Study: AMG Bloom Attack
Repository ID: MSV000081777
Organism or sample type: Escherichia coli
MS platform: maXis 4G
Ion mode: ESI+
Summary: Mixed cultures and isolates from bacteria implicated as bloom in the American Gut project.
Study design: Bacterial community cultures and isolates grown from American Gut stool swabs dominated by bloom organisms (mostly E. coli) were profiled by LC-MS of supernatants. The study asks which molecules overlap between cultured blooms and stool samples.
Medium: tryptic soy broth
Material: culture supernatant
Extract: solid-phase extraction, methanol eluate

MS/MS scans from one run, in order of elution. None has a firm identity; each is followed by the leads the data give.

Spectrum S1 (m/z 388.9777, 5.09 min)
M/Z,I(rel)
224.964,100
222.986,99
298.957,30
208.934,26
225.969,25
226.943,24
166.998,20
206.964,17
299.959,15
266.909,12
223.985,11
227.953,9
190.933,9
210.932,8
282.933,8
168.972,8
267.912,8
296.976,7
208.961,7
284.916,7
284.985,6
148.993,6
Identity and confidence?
Likely inorganic or metal-containing ion. Estimated probability 0.80.

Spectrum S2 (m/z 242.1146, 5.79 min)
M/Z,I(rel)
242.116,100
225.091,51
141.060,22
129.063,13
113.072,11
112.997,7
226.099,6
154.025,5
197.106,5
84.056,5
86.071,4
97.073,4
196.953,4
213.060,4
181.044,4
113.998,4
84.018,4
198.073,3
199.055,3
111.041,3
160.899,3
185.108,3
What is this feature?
Mass differences fit C5H7NO3 to 113.072. Low-mass fragments fit 113.072 C5H9N2O+. Formula: undetermined. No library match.

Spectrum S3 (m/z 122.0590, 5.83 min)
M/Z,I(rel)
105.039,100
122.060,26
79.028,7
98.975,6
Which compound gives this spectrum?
Ion formula C7H8NO+; adduct and structure open. This scan alone may not settle the call. Much of the strong signal is not assigned to this ion.

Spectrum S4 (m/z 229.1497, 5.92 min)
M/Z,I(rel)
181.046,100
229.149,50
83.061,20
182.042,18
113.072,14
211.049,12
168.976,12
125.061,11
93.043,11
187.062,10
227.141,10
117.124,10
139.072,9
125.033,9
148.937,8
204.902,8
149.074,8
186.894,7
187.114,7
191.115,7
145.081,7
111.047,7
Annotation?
Low-mass fragments fit 83.061 C4H7N2+. Formula: undetermined. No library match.

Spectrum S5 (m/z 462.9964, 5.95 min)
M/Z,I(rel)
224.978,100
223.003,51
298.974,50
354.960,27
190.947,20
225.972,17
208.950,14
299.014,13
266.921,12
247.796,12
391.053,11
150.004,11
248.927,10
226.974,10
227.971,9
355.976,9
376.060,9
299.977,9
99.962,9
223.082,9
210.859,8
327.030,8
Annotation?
Likely inorganic or metal-containing ion. This scan alone may not settle the call. Estimated probability 0.77.

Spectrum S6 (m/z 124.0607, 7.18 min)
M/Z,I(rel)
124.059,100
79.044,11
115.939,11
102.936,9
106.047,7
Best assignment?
Best ion formula, uncertain: C3H10NO4+. This scan alone may not settle the call.

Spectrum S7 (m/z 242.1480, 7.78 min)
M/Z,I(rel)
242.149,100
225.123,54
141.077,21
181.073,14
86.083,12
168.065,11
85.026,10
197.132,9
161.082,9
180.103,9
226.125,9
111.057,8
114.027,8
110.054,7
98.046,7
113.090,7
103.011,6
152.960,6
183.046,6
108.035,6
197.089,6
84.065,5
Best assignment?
Mass differences fit C2H7N to 197.089. Tentative formulas, best first: C11H20N3O3+, score 0.55. If right, neutral C11H19N3O3, [M+H]+. Assuming C11H20N3O3+: fragment formulas: 225.123 C11H17N2O3+, 180.103 C10H14NO2+, 168.065 C8H10NO3+. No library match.

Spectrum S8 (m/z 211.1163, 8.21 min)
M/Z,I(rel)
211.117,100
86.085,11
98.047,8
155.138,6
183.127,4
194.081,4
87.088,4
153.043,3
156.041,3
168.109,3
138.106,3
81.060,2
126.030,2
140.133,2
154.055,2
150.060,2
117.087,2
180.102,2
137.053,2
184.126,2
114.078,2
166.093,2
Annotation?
Mass differences fit HNCO to 168.109, CH3NO to 166.093. Formula: undetermined. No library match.

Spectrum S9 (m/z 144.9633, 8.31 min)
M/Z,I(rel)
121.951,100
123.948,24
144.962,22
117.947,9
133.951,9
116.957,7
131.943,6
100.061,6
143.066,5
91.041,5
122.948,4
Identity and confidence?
Likely inorganic or metal-containing ion. This scan alone may not settle the call. Estimated probability 0.78.

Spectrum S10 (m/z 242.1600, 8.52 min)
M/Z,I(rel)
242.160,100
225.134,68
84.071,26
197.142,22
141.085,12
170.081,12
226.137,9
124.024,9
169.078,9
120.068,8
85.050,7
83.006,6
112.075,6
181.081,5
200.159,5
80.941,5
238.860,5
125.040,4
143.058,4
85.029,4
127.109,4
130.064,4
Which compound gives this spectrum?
Mass differences fit NH3 to 225.134. Formula: undetermined. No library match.

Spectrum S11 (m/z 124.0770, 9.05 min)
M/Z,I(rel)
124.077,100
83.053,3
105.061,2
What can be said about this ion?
Best ion formula, uncertain: C7H10NO+. This scan alone may not settle the call.

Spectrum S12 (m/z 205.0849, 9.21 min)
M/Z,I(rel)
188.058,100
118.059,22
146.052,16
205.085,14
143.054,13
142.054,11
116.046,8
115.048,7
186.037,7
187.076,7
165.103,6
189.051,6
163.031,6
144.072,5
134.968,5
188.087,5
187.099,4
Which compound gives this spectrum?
Mass differences fit NH3 to 188.058. Formula: undetermined. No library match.

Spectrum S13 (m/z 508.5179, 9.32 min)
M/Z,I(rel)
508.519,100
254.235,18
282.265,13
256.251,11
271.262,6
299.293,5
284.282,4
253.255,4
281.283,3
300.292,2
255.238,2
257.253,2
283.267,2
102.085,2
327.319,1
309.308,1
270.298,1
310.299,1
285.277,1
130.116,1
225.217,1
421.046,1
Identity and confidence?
Tentative formulas, best first: C32H66N3O+, score 0.11. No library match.

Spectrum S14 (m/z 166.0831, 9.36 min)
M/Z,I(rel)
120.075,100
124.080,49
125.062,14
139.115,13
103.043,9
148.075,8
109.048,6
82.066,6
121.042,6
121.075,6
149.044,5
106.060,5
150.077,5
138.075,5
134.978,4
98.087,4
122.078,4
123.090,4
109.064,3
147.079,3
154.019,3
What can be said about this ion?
Low-mass fragments fit 109.048 C3H9O4+, 82.066 C5H8N+. Formula: undetermined. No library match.

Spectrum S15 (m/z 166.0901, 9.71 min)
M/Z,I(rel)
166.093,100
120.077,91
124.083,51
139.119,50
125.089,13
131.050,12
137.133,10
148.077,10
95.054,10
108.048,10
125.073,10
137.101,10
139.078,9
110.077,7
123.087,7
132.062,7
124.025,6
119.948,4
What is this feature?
Mass differences fit HCN to 139.078. Formula: undetermined. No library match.
